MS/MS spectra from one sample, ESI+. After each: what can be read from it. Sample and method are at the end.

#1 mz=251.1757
59.0502 = 2 C3H7O+
70.0660 = 7 C4H8N+
72.0816 = 3 C4H10N+
84.0450 = 2 C4H6NO+
84.0815 = 17 C5H10N+
86.0971 = 5 C5H12N+
95.0498 = 1 C6H7O+
110.0718 = 2
114.0667 = 2
116.0710 = 5 C5H10NO2+
120.0577 = 2 C8H8O+•
120.0812 = 2 C8H10N+
130.0867 = 4 C6H12NO2+
151.1232 = 3 C9H15N2+
152.0473 = 2
205.1195 = 2
234.1241 = 19
251.1759 = 100 precursor
Annotation: Best ion formula, uncertain: C14H23N2O2+. Confidence 0.52. Retention 8.2 min.

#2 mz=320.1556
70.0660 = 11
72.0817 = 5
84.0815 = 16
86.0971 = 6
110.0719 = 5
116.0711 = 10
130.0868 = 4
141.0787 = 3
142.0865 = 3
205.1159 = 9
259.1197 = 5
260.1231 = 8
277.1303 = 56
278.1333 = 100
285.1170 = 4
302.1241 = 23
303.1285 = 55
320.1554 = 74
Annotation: Small ions: 116.0711 C5H10NO2+, 86.0971 C5H12N+, 84.0815 C5H10N+, 70.0660 C4H8N+. Possible markers: 84.0815 (lysine or pipecolate immonium). No formula scored well. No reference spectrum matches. Retention 8.2 min.

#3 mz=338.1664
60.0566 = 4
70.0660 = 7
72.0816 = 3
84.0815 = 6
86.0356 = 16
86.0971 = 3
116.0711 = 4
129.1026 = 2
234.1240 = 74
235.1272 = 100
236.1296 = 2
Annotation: Small ions: 84.0815 C5H10N+, 70.0660 C4H8N+. No formula scored well. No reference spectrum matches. Retention 8.2 min.

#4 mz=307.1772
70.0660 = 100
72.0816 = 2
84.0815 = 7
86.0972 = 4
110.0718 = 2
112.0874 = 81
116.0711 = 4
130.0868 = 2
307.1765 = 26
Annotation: Candidate ion formulas, none certain: C15H23N4O3+ (score 0.75, explains 100%). The first would be C15H22N4O3 as [M+H]+. If C15H23N4O3+: assigned ions: 116.0711 C5H10NO2+, 112.0874 C5H10N3+, 86.0972 C5H12N+, 84.0815 C5H10N+, 70.0660 C4H8N+. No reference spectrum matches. Retention 8.3 min.

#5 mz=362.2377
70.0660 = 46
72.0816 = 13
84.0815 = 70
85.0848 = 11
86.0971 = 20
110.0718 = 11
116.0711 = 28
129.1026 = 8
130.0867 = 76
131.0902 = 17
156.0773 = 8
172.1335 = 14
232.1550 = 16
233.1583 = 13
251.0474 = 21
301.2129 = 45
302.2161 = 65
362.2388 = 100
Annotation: Best ion formula, uncertain: C17H33N2O6+. What was isolated is the M+1 isotope of that ion. Confidence 0.71. Retention 8.2 min.

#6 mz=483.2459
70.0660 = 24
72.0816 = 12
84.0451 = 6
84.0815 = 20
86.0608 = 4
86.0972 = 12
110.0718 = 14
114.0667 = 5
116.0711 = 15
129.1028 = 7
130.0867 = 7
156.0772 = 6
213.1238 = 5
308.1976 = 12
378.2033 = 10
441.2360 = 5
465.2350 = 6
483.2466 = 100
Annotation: Losses from the precursor: H2O to 465.2350, C2H2O to 441.2360. Small ions: 156.0772 C6H10N3O2+, 116.0711 C5H10NO2+, 86.0972 C5H12N+, 86.0608 C4H8NO+, 84.0815 C5H10N+, 84.0451 C4H6NO+, 72.0816 C4H10N+, 70.0660 C4H8N+. Possible markers: 84.0815 (lysine or pipecolate immonium), 84.0451 (glutamate or glutamine fragment), 70.0660 (proline immonium). Candidate ion formulas, none certain: C22H35N4O8+ (score 0.24, explains 97%). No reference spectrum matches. Retention 8.3 min.

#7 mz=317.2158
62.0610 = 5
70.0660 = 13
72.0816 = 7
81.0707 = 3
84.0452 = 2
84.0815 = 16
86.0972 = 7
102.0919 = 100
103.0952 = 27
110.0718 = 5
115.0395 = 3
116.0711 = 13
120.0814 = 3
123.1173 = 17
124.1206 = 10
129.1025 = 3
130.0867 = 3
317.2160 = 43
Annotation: Likely formula C16H29NO5 ([M+H]+, ion C16H30NO5+). What was isolated is the M+1 isotope of that ion. Confidence 0.83. Retention 8.2 min.

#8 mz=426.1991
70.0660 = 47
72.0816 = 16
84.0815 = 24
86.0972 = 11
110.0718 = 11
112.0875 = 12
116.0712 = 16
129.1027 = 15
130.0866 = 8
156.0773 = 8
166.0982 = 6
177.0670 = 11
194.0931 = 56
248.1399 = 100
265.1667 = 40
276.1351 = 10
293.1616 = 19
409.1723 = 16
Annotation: Losses from the precursor: NH3 to 409.1723. Small ions: 116.0712 C5H10NO2+, 86.0972 C5H12N+, 84.0815 C5H10N+, 72.0816 C4H10N+, 70.0660 C4H8N+. Possible markers: 84.0815 (lysine or pipecolate immonium), 70.0660 (proline immonium). No formula scored well. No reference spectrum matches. Retention 8.2 min.

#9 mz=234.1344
56.0506 = 7 C3H6N+
70.0660 = 100 C4H8N+
72.0816 = 15 C4H10N+
74.0609 = 10 C3H8NO+
84.0451 = 9 C4H6NO+
84.0815 = 73 C5H10N+
86.0971 = 32 C5H12N+
110.0719 = 18
114.0672 = 6
116.0711 = 60 C5H10NO2+
120.0811 = 7 C8H10N+
129.1025 = 7
130.0865 = 11 C6H12NO2+
173.0812 = 12 C8H13O4+
195.0883 = 12
217.1084 = 18 C10H17O5+
221.1036 = 11
223.1565 = 6
Annotation: Best ion formula, uncertain: C10H20NO5+. Confidence 0.70. Retention 8.3 min.

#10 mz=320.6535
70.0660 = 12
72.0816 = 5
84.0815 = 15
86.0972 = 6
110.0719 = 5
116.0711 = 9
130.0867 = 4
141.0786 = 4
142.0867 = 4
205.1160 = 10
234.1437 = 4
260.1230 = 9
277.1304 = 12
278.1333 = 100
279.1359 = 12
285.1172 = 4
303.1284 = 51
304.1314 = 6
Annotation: Small ions: 116.0711 C5H10NO2+, 86.0972 C5H12N+, 84.0815 C5H10N+, 70.0660 C4H8N+. No formula scored well. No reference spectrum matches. Retention 8.2 min.

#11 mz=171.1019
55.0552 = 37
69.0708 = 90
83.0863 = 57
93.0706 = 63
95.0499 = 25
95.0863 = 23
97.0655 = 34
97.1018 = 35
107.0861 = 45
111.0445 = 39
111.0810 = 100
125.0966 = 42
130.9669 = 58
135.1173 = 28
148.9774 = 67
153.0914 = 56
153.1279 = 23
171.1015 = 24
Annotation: Losses from the precursor: H2O to 153.0914, CH2O2 to 125.0966, C2H4O2 to 111.0810, CH2O2 + H2O to 107.0861. Small ions: 107.0861 C8H11+, 97.1018 C7H13+, 97.0655 C6H9O+, 95.0863 C7H11+, 95.0499 C6H7O+, 93.0706 C7H9+, 83.0863 C6H11+, 69.0708 C5H9+, 55.0552 C4H7+. No formula scored well. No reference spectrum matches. Retention 8.2 min.

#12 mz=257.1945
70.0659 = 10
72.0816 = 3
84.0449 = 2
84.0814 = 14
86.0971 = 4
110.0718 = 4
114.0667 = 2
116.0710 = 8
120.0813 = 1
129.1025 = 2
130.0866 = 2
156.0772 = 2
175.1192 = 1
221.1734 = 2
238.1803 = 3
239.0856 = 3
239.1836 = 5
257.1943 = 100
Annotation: Losses from the precursor: H2O to 239.1836, 2 H2O to 221.1734. Small ions: 86.0971 C5H12N+, 72.0816 C4H10N+. Possible markers: 86.0971 (leucine or isoleucine immonium). No formula scored well. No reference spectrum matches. Retention 8.3 min.

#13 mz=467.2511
70.0660 = 20 C4H8N+
84.0815 = 21 C5H10N+
86.0971 = 12 C5H12N+
116.0711 = 11 C5H10NO2+
122.0605 = 18 C7H8NO+
128.0710 = 12 C6H10NO2+
129.1026 = 11 C6H13N2O+
134.0968 = 23 C9H12N+
146.0967 = 14 C10H12N+
148.1124 = 35 C10H14N+
175.1234 = 100 C11H15N2+
191.1184 = 35 C11H15N2O+
192.1024 = 34 C11H14NO2+
219.1133 = 46 C12H15N2O2+
233.1290 = 14 C13H17N2O2+
237.1238 = 73 C12H17N2O3+
251.1394 = 23 C13H19N2O3+
279.1346 = 57 C14H19N2O4+
Annotation: Best ion formula, uncertain: C22H35N4O7+. Confidence 0.56. Retention 8.2 min.

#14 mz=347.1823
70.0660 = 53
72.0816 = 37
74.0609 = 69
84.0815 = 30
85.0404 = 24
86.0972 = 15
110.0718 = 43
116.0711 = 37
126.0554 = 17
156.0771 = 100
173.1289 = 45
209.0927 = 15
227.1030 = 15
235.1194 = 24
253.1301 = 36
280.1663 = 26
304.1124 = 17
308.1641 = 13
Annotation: Small ions: 156.0771 C6H10N3O2+, 116.0711 C5H10NO2+, 86.0972 C5H12N+, 85.0404 C3H5N2O+, 84.0815 C5H10N+, 74.0609 C3H8NO+, 72.0816 C4H10N+, 70.0660 C4H8N+. Possible markers: 84.0815 (lysine or pipecolate immonium), 70.0660 (proline immonium). No formula scored well. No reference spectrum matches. Retention 8.2 min.

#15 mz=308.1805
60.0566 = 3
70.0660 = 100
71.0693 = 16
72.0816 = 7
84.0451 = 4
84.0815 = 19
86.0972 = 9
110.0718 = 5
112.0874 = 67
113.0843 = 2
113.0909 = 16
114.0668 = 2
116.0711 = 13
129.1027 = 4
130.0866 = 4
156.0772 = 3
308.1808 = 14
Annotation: Small ions: 116.0711 C5H10NO2+, 86.0972 C5H12N+, 84.0815 C5H10N+, 72.0816 C4H10N+, 70.0660 C4H8N+. Possible markers: 84.0815 (lysine or pipecolate immonium), 70.0660 (proline immonium). No formula scored well. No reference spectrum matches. Retention 8.3 min.

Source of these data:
Organism: Mus musculus
Instrument: Q-Exactive
Study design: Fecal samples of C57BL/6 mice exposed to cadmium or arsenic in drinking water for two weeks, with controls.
This injection: time: 2 weeks exposure; strain: C57BL/6; method: nanoLC Q-Exactive positive DDA; material: feces; medium: drinking water
Data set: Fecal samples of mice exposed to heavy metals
